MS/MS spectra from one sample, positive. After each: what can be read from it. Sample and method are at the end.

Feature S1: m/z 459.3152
(333.2417,0.11) = C21H33O3+ (loss of C7H10O2) / (316.2343,0.19) / (315.2313,1.00) = C21H31O2+ (loss of C7H12O3) / (245.1527,0.05) = C16H21O2+ / (243.1385,0.05) = C16H19O2+ / (219.2098,0.07) = C16H27+ / (191.1060,0.10) = C12H15O2+ / (187.0752,0.04) = C12H11O2+ / (149.1326,0.14) = C11H17+ / (147.1155,0.04) = C11H15+ / (125.1319,0.04) = C9H17+ / (121.1003,0.07) = C9H13+ / (107.0852,0.09) = C8H11+ / (95.0849,0.05) = C7H11+ / (93.0693,0.07) = C7H9+ / (83.0850,0.05) = C6H11+ / (69.0697,0.11) = C5H9+
Annotation: [M+H]+ of C28H42O5; a weak lead is Chaxine B, CC(C)C(C)C=CC(C)C1CCC2C(=CC(=O)OC3(C)CCC(O)CC3=O)C(=O)CCC21C or something close to it. Likely class: Prenol lipids. Estimated probability 0.50. tR 619 s.
Candidates for C28H42O5 [M+H]+, with the chance of each: Chaxine B, CC(C)C(C)C=CC(C)C1CCC2C(=CC(=O)OC3(C)CCC(O)CC3=O)C(=O)CCC21C, p=0.41; CC(C)C(C)C=CC(C)C1CCC2C(=CC(=O)OC3CCC(C)(O)C(=O)C3)C(=O)CCC21C, p=0.16; something else, p=0.43

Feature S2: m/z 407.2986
(389.2827,0.18) = C28H37O+ (loss of H2O) / (369.2397,0.10) / (348.2610,0.18) / (347.2561,0.46) / (316.2352,0.34) / (315.2308,1.00) = C21H31O2+ (loss of C7H8) / (284.1721,0.10) / (283.1700,0.31) = C19H23O2+ (loss of C9H16) / (266.1627,0.10) / (265.1589,0.56) = C19H21O+ (loss of C9H18O) / (235.1115,0.09) = C17H15O+ (loss of C11H24O) / (196.1122,0.21) / (191.1068,0.13) = C12H15O2+ / (149.1327,0.12) = C11H17+ / (145.1016,0.10) = C11H13+ / (121.1018,0.09) = C9H13+ / (119.0864,0.09) = C9H11+ / (107.0853,0.09) = C8H11+ / (105.0700,0.08) = C8H9+ / (95.0860,0.10) = C7H11+ / (93.0697,0.12) = C7H9+ / (69.0697,0.19) = C5H9+
Annotation: Tentative composition C28H39O2+. Possibly formed in the source. Estimated probability 0.60. tR 638 s.

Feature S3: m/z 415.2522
(415.2466,0.76) = C25H35O5+ (precursor) / (413.2306,0.10) / (166.0562,0.12) / (165.0540,1.00) = C9H9O3+ / (164.0438,0.08) / (163.0380,0.35) = C9H7O3+ / (107.0847,0.05) = C8H11+
Annotation: Likely formula C25H34O5 ([M+H]+, ion C25H35O5+). Estimated probability 0.90. tR 623 s.

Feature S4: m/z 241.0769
(228.0383,0.07) / (227.0228,0.22) / (226.0419,0.19) / (225.0438,1.00) = C8H17OS3+ (loss of CH4) / (214.9890,0.06) / (209.0091,0.11) / (207.0327,0.08) = C8H15S3+ (loss of CH6O) / (201.1866,0.11) / (191.0007,0.14) / (181.1258,0.08) / (159.9685,0.07) / (149.0448,0.08) = C6H13S2+ (loss of C3H8OS) / (120.0019,0.08) / (115.0587,0.08) / (105.0333,0.08) / (103.9576,0.08) / (95.0843,0.10) = C7H11+ (loss of C2H10OS3) / (85.1021,0.11) = C6H13+ (loss of C3H8OS3) / (81.0701,0.11) = C6H9+ (loss of C3H12OS3) / (71.0853,0.14) = C5H11+ (loss of C4H10OS3) / (67.0537,0.12) = C5H7+ (loss of C4H14OS3) / (57.0705,0.07) = C4H9+ (loss of C5H12OS3)
Annotation: Tentative composition C9H21OS3+. Another ion of the same compound would help confirm this. Estimated probability 0.87. tR 647 s.

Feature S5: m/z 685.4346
(685.4287,1.00) = C38H62NaO9+ (precursor) / (683.4016,0.02) / (682.4351,0.01) / (625.4007,0.03) / (578.3834,0.01) / (571.3137,0.03) / (434.2354,0.01) / (425.3645,0.01) = C26H49O4+ / (424.3664,0.01) / (355.2631,0.02) = C24H35O2+ / (354.2672,0.05) / (353.2648,0.19) = C19H38NaO4+ / (338.3414,0.03) / (327.2231,0.01) / (315.2293,0.01) / (297.1861,0.02) = C20H25O2+ / (245.0651,0.04) = C10H13O7+ / (237.1283,0.01) = C17H17O+ / (203.0501,0.01) / (185.0418,0.03) = C6H10NaO5+ / (107.0835,0.01) / (69.0687,0.01) = C5H9+
Annotation: Tentative composition C38H62NaO9+. A better scan would help confirm this. Estimated probability 0.75. tR 644 s.
Candidates for C38H62O9 [M+Na]+, with the chance of each: CC(=O)OC1CCC2(C)C(CCC3(C)C2CCC2C4C(C(C)C)CCC4(C(=O)OC4OC(CO)C(O)C(O)C4O)CCC23C)C1(C)C, p=0.11; something else, p=0.89

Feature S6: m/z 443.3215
(441.3013,0.14) / (427.3202,0.14) / (426.3107,0.29) = C28H42O3+• / (425.3735,0.12) / (425.3043,1.00) = C28H41O3+ (loss of H2O) / (424.2924,0.14) / (407.2925,0.38) = C28H39O2+ (loss of 2 H2O) / (355.0670,0.20) / (301.1808,0.26) = C19H25O3+ (loss of C9H18O) / (191.1057,0.13) = C12H15O2+ / (189.0909,0.17) = C12H13O2+ / (169.0760,0.34) / (161.0986,0.12) / (147.1167,0.13) = C11H15+ / (145.1009,0.30) = C11H13+ / (135.0804,0.15) = C9H11O+ / (125.1355,0.15) / (123.1153,0.15) / (109.1023,0.13) / (95.0851,0.23) = C7H11+ / (93.0698,0.15) = C7H9+ / (69.0694,0.44) = C5H9+
Annotation: Tentative composition C28H43O4+. Estimated probability 0.84. tR 602 s.

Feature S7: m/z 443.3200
(443.3155,0.37) = C28H43O4+ (precursor) / (425.3023,0.32) = C28H41O3+ (loss of H2O) / (407.2937,0.12) = C28H39O2+ (loss of 2 H2O) / (389.2821,0.11) = C28H37O+ (loss of 3 H2O) / (301.1789,0.12) = C19H25O3+ (loss of C9H18O) / (265.0981,0.26) / (232.1441,0.10) = C15H20O2+• / (221.1072,0.31) / (189.1260,0.11) = C13H17O+ / (173.1322,0.13) = C13H17+ / (171.1156,0.35) = C13H15+ / (169.0753,1.00) / (157.0985,0.10) / (156.0913,0.12) / (145.1001,0.11) = C11H13+ / (133.1005,0.11) = C10H13+ / (125.1315,0.11) = C9H17+ / (123.1177,0.10) = C9H15+ / (107.0851,0.15) = C8H11+ / (105.0694,0.12) = C8H9+ / (83.0860,0.12) = C6H11+ / (69.0700,0.24) = C5H9+
Annotation: Tentative composition C28H43O4+. Estimated probability 0.82. tR 633 s.
Candidates for C28H42O4 [M+H]+, with the chance of each: Paxisterol, C=C(CCC1(C)OC2OC3CC1C21CCC2C4(C)CCC(O)CC4CC4OC42C31)C(C)C, p=0.11; something else, p=0.89

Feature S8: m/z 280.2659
(245.2241,0.34) = C18H29+ (loss of H2O + NH3) / (150.0283,0.32) / (149.1331,0.19) = C11H17+ (loss of C7H17NO) / (149.0226,1.00) / (147.1167,0.20) = C11H15+ (loss of C7H19NO) / (134.0962,0.64) = C9H12N+ (loss of C9H22O) / (123.1161,0.29) = C9H15+ (loss of C9H19NO) / (121.1012,0.38) = C9H13+ (loss of C9H21NO) / (119.0864,0.32) / (111.1163,0.38) = C8H15+ (loss of C10H19NO) / (109.1011,0.39) = C8H13+ (loss of C10H21NO) / (105.0684,0.35) / (105.0447,0.30) / (97.1003,0.41) = C7H13+ (loss of C11H21NO) / (97.0653,0.30) = C6H9O+ (loss of C12H25N) / (95.0864,0.56) = C7H11+ (loss of C11H23NO) / (83.0868,0.25) / (81.0700,0.32) = C6H9+ (loss of C12H25NO) / (79.0539,0.38) = C6H7+ / (69.0690,0.43) = C5H9+ / (67.0530,0.21) = C5H7+ / (55.0546,0.48) = C4H7+
Annotation: Ion formula C18H34NO+; adduct and structure open. Estimated probability 1.00. tR 632 s.

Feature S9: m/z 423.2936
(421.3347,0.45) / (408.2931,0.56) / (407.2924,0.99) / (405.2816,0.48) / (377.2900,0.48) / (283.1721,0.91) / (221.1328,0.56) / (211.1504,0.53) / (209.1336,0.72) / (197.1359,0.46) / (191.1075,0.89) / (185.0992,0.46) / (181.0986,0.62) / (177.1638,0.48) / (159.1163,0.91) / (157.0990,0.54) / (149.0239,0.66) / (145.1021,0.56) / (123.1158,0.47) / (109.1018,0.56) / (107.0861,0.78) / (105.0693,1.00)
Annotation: Ion formula C28H39O3+; adduct and structure open. tR 614 s.

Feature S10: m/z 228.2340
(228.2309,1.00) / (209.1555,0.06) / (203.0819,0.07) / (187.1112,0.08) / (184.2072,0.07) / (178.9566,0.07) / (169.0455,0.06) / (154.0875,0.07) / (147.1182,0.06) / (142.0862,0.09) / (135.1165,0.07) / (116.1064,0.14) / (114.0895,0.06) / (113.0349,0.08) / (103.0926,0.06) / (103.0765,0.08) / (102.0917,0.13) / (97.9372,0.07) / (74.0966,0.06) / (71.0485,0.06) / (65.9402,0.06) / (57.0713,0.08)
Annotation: Likely formula C14H29NO ([M+H]+, ion C14H30NO+). tR 626 s.

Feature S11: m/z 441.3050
(425.3039,0.09) / (407.2922,0.08) / (316.2356,0.31) / (315.2312,1.00) = C21H31O2+ (loss of C7H10O2) / (283.1686,0.08) = C19H23O2+ (loss of C9H18O2) / (245.1540,0.07) = C16H21O2+ (loss of C12H20O2) / (219.2103,0.10) = C16H27+ / (191.1056,0.13) = C12H15O2+ / (169.0749,0.08) / (149.1322,0.21) = C11H17+ / (147.1158,0.10) = C11H15+ / (145.1008,0.07) = C11H13+ / (125.1318,0.09) = C9H17+ / (121.1013,0.10) = C9H13+ / (119.0851,0.07) = C9H11+ / (109.0644,0.16) = C7H9O+ / (107.0858,0.16) = C8H11+ / (95.0854,0.11) = C7H11+ / (93.0704,0.13) = C7H9+ / (83.0856,0.06) = C6H11+ / (81.0693,0.07) = C6H9+ / (69.0694,0.23) = C5H9+
Annotation: Likely formula C28H40O4 ([M+H]+, ion C28H41O4+). Estimated probability 0.83. tR 641 s.
Candidates for C28H40O4 [M+H]+, with the chance of each: Jiangxienone, CC(C)C(C)C=CC(C)C1CCC2C(=CC(=O)OC3(C)CCC=CC3=O)C(=O)CCC21C, p=0.16; something else, p=0.84

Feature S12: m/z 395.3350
(378.3242,0.24) / (377.3191,0.99) = C28H41+ (loss of H2O) / (375.3026,0.30) / (347.1898,0.19) / (311.2375,0.15) = C22H31O+ (loss of C6H12) / (311.1607,0.15) / (293.2248,0.17) = C22H29+ (loss of C6H14O) / (271.2059,0.20) = C19H27O+ (loss of C9H16) / (269.1893,0.22) = C19H25O+ (loss of C9H18) / (252.1837,0.17) / (251.1795,0.26) = C19H23+ (loss of C9H20O) / (211.1495,0.24) / (207.1176,0.15) = C16H15+ (loss of C12H28O) / (197.1325,0.26) = C15H17+ (loss of C13H26O) / (185.1317,0.17) = C14H17+ / (169.1000,0.32) = C13H13+ / (157.0999,0.51) = C12H13+ / (143.0848,0.18) = C11H11+ / (125.1319,0.63) = C9H17+ / (83.0855,0.40) = C6H11+ / (69.0694,1.00) = C5H9+ / (57.0704,0.16) = C4H9+
Annotation: Tentative composition C28H43O+. Estimated probability 0.86. tR 653 s.
Candidates for C28H42O [M+H]+, with the chance of each: Cc1c2c(cc3c1CCC1(C)C3CCC1C(C)C=CC(C)C(C)C)CC(O)CC2, p=0.14; dehydroergosterol, CC(C)C(C)C=CC(C)C1CCC2C3=CC=C4CC(O)CCC4(C)C3=CCC21C, p=0.12; 24-methylcholesta-5,7,14,22-tetraen-3beta-ol, CC(C)C(C)C=CC(C)C1CC=C2C3=CC=C4CC(O)CCC4(C)C3CCC21C, p=0.09; CC(C)C(C)C=CC(C)C1CCC2C3=CC(O)C45CC4CCC5(C)C3=CCC21C, p=0.06; CC(C)C(C)C=CC(C)C1CCC2C3=CC=C4CC(O)C=CC4(C)C3CCC21C, p=0.06; something else, p=0.53

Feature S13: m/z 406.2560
(406.2519,1.00) = C30H32N+ (precursor) / (391.2960,0.04) / (390.2193,0.04) = C29H28N+ (loss of CH4) / (389.2849,0.08) / (381.3177,0.04) / (267.1776,0.03) / (265.1621,0.03) / (197.1334,0.04) = C15H17+ from *c1ccc(C(C)(C)c2ccccc2)cc1 / (197.1132,0.08) / (196.1112,0.58) = C14H14N+ / (183.1167,0.05) = C14H15+ / (180.0921,0.04) / (179.0852,0.05) = C14H11+ / (169.1012,0.03) = C13H13+ / (157.1003,0.03) = C12H13+ / (145.0985,0.03) / (134.0939,0.03) / (119.0864,0.11) / (118.0651,0.07) = C8H8N+ / (93.0704,0.03) = C7H9+ / (91.0537,0.09) = C7H7+ / (69.0684,0.04)
Annotation: Likely diAMS, CC(C)(c1ccccc1)c1ccc(Nc2ccc(C(C)(C)c3ccccc3)cc2)cc1 (C30H31N, [M+H]+). Estimated probability 0.83. tR 632 s.
Candidates for C30H31N [M+H]+, with the chance of each: diAMS, CC(C)(c1ccccc1)c1ccc(Nc2ccc(C(C)(C)c3ccccc3)cc2)cc1, p=0.83; something else, p=0.17

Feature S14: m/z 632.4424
(630.3526,0.23) / (615.4263,0.17) / (614.4273,0.55) = C33H60NO9+ (loss of H2O) / (612.4026,0.12) / (601.4214,0.14) = C32H59NO9+• / (600.4135,0.28) = C32H58NO9+ (loss of CH4O) / (599.3735,0.14) / (583.3996,0.36) / (582.3954,1.00) = C32H56NO8+ (loss of CH6O2) / (564.3901,0.12) = C32H54NO7+ (loss of CH8O3) / (452.3711,0.17) = C27H50NO4+ (loss of C6H12O6) / (438.3590,0.20) = C26H48NO4+ (loss of C7H14O6) / (420.3444,0.18) = C26H46NO3+ / (355.0687,0.23) / (300.1485,0.14) = C22H20O+• / (299.0623,0.21) / (185.1366,0.12) / (152.1032,0.12) / (138.0922,0.51) / (135.1154,0.18) = C10H15+ / (95.0836,0.17) / (71.0491,0.15) = C4H7O+
Annotation: A weak lead: HexCer 27:2;O4, C33H61NO10, [M+H]+. Estimated probability 0.58. tR 608 s.

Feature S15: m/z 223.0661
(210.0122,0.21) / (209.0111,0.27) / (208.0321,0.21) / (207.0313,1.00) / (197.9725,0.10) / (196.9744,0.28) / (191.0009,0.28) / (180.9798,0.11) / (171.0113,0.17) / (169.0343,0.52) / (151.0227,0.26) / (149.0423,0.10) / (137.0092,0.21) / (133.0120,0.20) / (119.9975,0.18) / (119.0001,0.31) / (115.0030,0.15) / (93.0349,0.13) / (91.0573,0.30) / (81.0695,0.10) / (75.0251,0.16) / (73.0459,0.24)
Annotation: Likely formula C9H18S3 ([M+H]+, ion C9H19S3+). Much of the strong signal is not assigned to this ion. tR 646 s.

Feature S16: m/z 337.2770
(337.2729,1.00) = C21H37O3+ (precursor) / (175.1469,0.34) = C13H19+ (loss of C8H18O3) / (163.1449,0.18) / (149.0961,0.20) = C10H13O+ (loss of C11H24O2) / (139.1098,0.21) / (137.1340,0.19) / (135.1177,0.20) / (133.1002,0.36) = C10H13+ / (123.1160,0.18) = C9H15+ / (111.0783,0.17) / (107.0865,0.35) / (105.0692,0.40) = C8H9+ / (97.0996,0.31) / (95.0863,0.67) = C7H11+ / (93.0720,0.26) / (91.0546,0.27) = C7H7+ / (81.0706,0.56) = C6H9+ / (79.0539,0.25) = C6H7+ / (69.0690,0.25) = C5H9+ / (67.0546,0.34) = C5H7+ / (60.0441,0.95) / (55.0547,0.32) = C4H7+
Annotation: Tentative composition C21H37O3+. Estimated probability 0.71. tR 606 s.
Candidates for C21H36O3 [M+H]+, with the chance of each: oxiran-2-ylmethyl (9Z,12Z)-octadeca-9,12-dienoate, CCCCCC=CCC=CCCCCCCCC(=O)OCC1CO1, p=0.06; 3-hexadec-15-enylidene-5-(hydroxymethyl)oxolan-2-one, C=CCCCCCCCCCCCCCC=C1CC(CO)OC1=O, p=0.05; Pregnanetriol, CC(O)C1(O)CCC2C3CCC4CC(O)CCC4(C)C3CCC21C, p=0.03; something else, p=0.86

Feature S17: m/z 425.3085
(425.3052,1.00) = C28H41O3+ (precursor) / (409.3089,0.38) / (408.2965,0.13) / (407.2937,0.45) = C28H39O2+ (loss of H2O) / (285.1841,0.19) = C19H25O2+ (loss of C9H16O) / (283.1669,0.30) = C19H23O2+ (loss of C9H18O) / (265.1580,0.18) = C19H21O+ (loss of C9H20O2) / (237.1650,0.16) / (189.0892,0.27) / (183.1175,0.14) = C14H15+ / (173.0936,0.13) / (161.1322,0.14) = C12H17+ / (147.1171,0.16) = C11H15+ / (145.1008,0.24) = C11H13+ / (133.0996,0.17) / (125.1319,0.28) = C9H17+ / (121.1009,0.16) = C9H13+ / (119.0843,0.15) = C9H11+ / (107.0864,0.14) / (105.0707,0.19) = C8H9+ / (83.0858,0.20) = C6H11+ / (69.0695,0.64) = C5H9+
Annotation: Tentative composition C28H41O3+. Estimated probability 0.82. tR 624 s.
Candidates for C28H40O3 [M+H]+, with the chance of each: Gymnasterone B, CC(C)C(C)C=CC(C)C1CC2OC23C2=CC(=O)C4CC(=O)CCC4(C)C2CCC13C, p=0.10; something else, p=0.90

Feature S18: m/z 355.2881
(353.2109,0.60) / (337.2735,0.27) = C21H37O3+ (loss of H2O) / (263.2360,0.79) = C18H31O+ (loss of C3H8O3) / (245.2250,0.44) = C18H29+ (loss of C3H10O4) / (231.1012,0.26) / (205.0819,0.18) / (179.0694,0.32) / (165.0533,1.00) / (163.1472,0.18) = C12H19+ (loss of C9H20O4) / (163.0385,0.55) / (161.1319,0.17) = C12H17+ (loss of C9H22O4) / (149.1312,0.25) = C11H17+ / (123.1167,0.38) = C9H15+ / (121.1003,0.35) = C9H13+ / (109.1009,0.32) = C8H13+ / (105.0692,0.21) = C8H9+ / (95.0860,0.58) = C7H11+ / (91.0534,0.25) = C7H7+ / (81.0692,0.53) = C6H9+ / (79.0532,0.20) = C6H7+ / (69.0691,0.26) = C5H9+ / (67.0529,0.29)
Annotation: Ion formula C21H39O4+; adduct and structure open. Estimated probability 1.00. tR 610 s.

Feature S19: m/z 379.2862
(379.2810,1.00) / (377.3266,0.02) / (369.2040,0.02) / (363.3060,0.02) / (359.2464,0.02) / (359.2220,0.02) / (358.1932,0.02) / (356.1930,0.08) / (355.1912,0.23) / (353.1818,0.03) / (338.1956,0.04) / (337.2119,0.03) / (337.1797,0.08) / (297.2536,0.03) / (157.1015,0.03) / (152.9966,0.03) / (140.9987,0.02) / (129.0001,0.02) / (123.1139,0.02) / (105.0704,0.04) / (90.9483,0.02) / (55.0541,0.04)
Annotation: By mass alone: 157.1015 C12H13+, 105.0704 C8H9+, 55.0541 C4H7+. No formula scored well. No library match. tR 647 s.

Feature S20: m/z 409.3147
(409.3103,1.00) = C28H41O2+ (precursor) / (407.2935,0.25) / (392.3009,0.19) / (391.2997,0.56) = C28H39O+ (loss of H2O) / (375.3047,0.15) / (373.2908,0.16) / (369.2407,0.17) / (363.3073,0.14) / (285.1844,0.18) = C19H25O2+ (loss of C9H16) / (267.1742,0.29) = C19H23O+ (loss of C9H18O) / (265.1600,0.16) / (221.1289,0.13) / (197.1317,0.18) = C15H17+ / (195.1162,0.15) = C15H15+ / (157.1003,0.15) = C12H13+ / (145.1002,0.18) = C11H13+ / (125.1325,0.16) = C9H17+ / (119.0847,0.15) = C9H11+ / (107.0872,0.13) / (95.0855,0.16) = C7H11+ / (83.0848,0.21) = C6H11+ / (69.0695,0.35) = C5H9+
Annotation: Tentative composition C28H41O2+. Estimated probability 0.84. tR 649 s.

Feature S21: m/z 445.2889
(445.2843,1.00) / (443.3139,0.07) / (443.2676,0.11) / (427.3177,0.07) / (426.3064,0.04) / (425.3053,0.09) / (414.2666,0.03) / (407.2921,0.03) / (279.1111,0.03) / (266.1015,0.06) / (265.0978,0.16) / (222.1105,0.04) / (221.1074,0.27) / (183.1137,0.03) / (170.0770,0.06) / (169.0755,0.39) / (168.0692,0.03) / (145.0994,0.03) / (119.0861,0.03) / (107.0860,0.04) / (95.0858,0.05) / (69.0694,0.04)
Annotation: By mass alone: 119.0861 C9H11+, 107.0860 C8H11+, 95.0858 C7H11+, 69.0694 C5H9+. Tentative formulas, best first: C29H37N2O2+ (score 0.23, explains 61%). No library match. tR 616 s.

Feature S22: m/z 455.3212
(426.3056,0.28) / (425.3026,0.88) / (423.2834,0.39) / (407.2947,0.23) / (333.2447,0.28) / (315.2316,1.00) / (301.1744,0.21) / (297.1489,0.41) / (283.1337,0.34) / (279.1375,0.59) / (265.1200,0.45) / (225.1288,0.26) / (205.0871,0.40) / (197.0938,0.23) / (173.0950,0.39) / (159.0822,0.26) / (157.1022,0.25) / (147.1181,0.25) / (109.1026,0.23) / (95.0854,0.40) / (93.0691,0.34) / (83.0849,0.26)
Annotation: Tentative composition C29H43O4+. A better scan would help confirm this. tR 626 s.

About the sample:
Sample origin: Stachybotrys
MS platform: Xevo G2 Q-Tof
Title: Stachybotrys at
Keywords: spirolactans
